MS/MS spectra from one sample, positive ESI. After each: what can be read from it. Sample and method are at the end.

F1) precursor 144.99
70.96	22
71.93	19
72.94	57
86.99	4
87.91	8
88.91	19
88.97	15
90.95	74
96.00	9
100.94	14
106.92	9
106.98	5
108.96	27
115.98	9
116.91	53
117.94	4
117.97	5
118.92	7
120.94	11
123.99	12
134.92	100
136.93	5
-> Likely inorganic or metal-containing ion. Estimated probability 0.80. Observed at 0.5 min.

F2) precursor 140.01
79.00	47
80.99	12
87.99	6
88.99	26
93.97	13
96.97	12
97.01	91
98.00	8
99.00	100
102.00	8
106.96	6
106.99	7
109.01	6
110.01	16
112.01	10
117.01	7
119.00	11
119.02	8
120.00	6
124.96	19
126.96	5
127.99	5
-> Best ion formula, uncertain: C2H7NO4P+. A better scan would help confirm this. Observed at 0.5 min.

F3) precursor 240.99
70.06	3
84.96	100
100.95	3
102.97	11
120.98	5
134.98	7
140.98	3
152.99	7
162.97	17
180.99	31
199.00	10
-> Likely inorganic or metal-containing ion. Estimated probability 0.80. Observed at 0.6 min.

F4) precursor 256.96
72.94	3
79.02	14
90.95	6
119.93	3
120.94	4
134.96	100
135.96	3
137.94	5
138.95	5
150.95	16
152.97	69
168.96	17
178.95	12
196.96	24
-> Likely inorganic or metal-containing ion. Estimated probability 0.80. Observed at 0.6 min.

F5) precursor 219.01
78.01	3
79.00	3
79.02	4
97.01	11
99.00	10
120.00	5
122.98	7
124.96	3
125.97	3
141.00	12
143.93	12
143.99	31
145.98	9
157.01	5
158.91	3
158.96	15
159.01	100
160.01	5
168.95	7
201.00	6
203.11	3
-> Likely inorganic or metal-containing ion. A better scan would help confirm this. Estimated probability 0.50. Observed at 0.7 min.

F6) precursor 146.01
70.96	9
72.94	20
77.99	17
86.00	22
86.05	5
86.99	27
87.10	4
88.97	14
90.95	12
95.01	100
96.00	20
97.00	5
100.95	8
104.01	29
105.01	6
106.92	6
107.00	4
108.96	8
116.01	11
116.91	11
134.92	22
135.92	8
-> Likely inorganic or metal-containing ion. A better scan would help confirm this. Estimated probability 0.75. Observed at 1.1 min.

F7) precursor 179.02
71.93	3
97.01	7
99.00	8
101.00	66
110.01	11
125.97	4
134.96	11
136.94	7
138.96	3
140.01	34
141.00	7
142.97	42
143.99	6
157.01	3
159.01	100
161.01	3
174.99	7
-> Best ion formula, uncertain: C4H12NaO2S2+. A better scan would help confirm this. Observed at 1.1 min.

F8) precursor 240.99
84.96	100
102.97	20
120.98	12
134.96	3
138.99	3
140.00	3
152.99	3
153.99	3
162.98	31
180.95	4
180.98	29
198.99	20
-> Likely inorganic or metal-containing ion. Estimated probability 0.80. Observed at 1.2 min.

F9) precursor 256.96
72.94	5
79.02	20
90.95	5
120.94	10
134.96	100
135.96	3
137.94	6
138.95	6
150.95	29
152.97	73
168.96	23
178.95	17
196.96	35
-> Likely inorganic or metal-containing ion. Estimated probability 0.80. Observed at 1.7 min.

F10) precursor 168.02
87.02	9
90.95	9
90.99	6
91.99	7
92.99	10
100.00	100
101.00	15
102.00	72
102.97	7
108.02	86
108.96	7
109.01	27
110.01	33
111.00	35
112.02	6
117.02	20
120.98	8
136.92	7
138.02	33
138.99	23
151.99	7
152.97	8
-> Reads as magnesium adduct ion (MgC5H8N2OS+). Estimated probability 0.67. Observed at 1.7 min.

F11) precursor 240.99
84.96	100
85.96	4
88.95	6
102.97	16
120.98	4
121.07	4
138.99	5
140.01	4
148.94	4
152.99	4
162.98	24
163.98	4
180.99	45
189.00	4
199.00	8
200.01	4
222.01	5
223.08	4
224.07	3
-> Likely inorganic or metal-containing ion. Estimated probability 0.80. Observed at 1.9 min.

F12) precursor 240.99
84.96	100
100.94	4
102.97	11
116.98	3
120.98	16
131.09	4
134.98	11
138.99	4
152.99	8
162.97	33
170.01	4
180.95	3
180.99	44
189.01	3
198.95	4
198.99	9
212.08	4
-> Likely inorganic or metal-containing ion. Estimated probability 0.80. Observed at 2.5 min.

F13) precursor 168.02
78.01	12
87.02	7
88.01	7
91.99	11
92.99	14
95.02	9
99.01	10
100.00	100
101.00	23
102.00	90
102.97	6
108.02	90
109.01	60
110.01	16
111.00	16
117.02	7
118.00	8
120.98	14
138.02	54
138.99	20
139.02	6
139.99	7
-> Reads as magnesium adduct ion (MgC5H8N2OS+). Estimated probability 0.67. Observed at 2.5 min.

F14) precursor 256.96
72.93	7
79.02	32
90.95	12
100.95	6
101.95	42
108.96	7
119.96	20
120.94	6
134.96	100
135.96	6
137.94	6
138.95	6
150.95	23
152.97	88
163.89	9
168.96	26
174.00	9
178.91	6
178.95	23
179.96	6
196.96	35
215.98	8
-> Likely inorganic or metal-containing ion. Estimated probability 0.80. Observed at 2.5 min.

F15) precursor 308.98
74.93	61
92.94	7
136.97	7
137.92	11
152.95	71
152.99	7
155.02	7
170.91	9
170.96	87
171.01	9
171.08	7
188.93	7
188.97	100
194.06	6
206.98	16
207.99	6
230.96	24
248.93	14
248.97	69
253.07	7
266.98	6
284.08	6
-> Likely inorganic or metal-containing ion. Estimated probability 0.80. Observed at 2.7 min.

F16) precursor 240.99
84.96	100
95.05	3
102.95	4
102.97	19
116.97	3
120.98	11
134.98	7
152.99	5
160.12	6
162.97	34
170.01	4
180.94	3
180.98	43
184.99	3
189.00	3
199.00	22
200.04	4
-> Likely inorganic or metal-containing ion. Estimated probability 0.80. Observed at 3.0 min.

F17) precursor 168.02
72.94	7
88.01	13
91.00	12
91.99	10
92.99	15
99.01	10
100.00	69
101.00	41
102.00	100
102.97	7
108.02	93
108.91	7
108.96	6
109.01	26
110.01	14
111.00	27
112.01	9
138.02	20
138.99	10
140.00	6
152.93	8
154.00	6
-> Reads as magnesium adduct ion (MgC5H8N2OS+). Estimated probability 0.67. Observed at 3.2 min.

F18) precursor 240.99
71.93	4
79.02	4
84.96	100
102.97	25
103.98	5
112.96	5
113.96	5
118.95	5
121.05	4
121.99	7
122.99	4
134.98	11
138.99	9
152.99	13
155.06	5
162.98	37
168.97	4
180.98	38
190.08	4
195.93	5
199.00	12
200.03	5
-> Likely inorganic or metal-containing ion. Estimated probability 0.80. Observed at 3.6 min.

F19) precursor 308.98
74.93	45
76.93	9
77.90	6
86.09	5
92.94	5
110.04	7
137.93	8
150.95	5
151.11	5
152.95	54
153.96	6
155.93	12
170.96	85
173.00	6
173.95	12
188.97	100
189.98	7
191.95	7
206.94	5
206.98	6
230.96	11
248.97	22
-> Likely inorganic or metal-containing ion. Estimated probability 0.80. Observed at 3.8 min.

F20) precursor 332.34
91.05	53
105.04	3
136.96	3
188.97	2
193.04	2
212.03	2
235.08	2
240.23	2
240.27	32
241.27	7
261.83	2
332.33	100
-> Likely Benzyl-dimethyl-tetradecylammonium, CCCCCCCCCCCCCC[N+](C)(C)Cc1ccccc1 or a close isomer (C23H42N, [M]+). A better scan would help confirm this. Estimated probability 0.71. Observed at 4.0 min.
Structure candidates, most likely first: Benzyl-dimethyl-tetradecylammonium, CCCCCCCCCCCCCC[N+](C)(C)Cc1ccccc1 as [M]+ (0.42) | Piptamine(antibiotic), CCCCCCCCCCCCCCCN(C)Cc1ccccc1 as [M+H]+ (0.06) | N-benzylhexadecan-1-amine, CCCCCCCCCCCCCCCCNCc1ccccc1 as [M+H]+ (0.05) | something else (0.47)

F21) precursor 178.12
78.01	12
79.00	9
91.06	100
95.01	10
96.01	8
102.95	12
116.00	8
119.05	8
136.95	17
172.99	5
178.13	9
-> Best ion formula, uncertain: C11H16NO+. A better scan would help confirm this. Estimated probability 0.81. Observed at 4.5 min.
Structure candidates for C11H16NO [M]+, most likely first: (2-formylphenyl)methyl-trimethylazanium, C[N+](C)(C)Cc1ccccc1C=O (0.27) | (4-formylphenyl)methyl-trimethylazanium, C[N+](C)(C)Cc1ccc(C=O)cc1 (0.18) | trimethyl-(2-oxo-1-phenylethyl)azanium, C[N+](C)(C)C(C=O)c1ccccc1 (0.04) | trimethyl(phenacyl)azanium, C[N+](C)(C)CC(=O)c1ccccc1 (0.04) | something else (0.47)

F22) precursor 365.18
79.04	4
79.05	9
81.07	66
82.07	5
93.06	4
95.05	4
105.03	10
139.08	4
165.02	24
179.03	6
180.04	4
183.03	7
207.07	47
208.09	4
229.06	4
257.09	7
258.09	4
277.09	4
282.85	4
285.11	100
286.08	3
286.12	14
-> Tentatively Clusiacyclol A, CC12CCC3C1C(c1c(cc(O)c(C(=O)c4ccccc4)c1O)O2)C3(C)C (C23H24O4, [M+H]+). Class: Benzene and substituted derivatives. Estimated probability 0.50. Observed at 4.6 min.
Structure candidates for C23H24O4 [M+H]+, most likely first: Clusiacyclol A, CC12CCC3C1C(c1c(cc(O)c(C(=O)c4ccccc4)c1O)O2)C3(C)C (0.50) | Clusiacitran A, CC12CCC3C(C1)c1c(cc(O)c(C(=O)c4ccccc4)c1OC3(C)C)O2 (0.12) | CC12CCC3C(C1)c1c(cc(O)c(C(=O)c4ccccc4)c1O2)OC3(C)C (0.09) | C=C(C)C1CCC2(C)CC1c1c(O)cc(O)c(C(=O)c3ccccc3)c1O2 (0.04) | CC12CCC3C1C(c1c(O)cc(O)c(C(=O)c4ccccc4)c1O2)C3(C)C (0.04) | something else (0.21)

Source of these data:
Instrument: Maxis II HD Bruker q-TOF
Sample metadata: run type: standard
Project: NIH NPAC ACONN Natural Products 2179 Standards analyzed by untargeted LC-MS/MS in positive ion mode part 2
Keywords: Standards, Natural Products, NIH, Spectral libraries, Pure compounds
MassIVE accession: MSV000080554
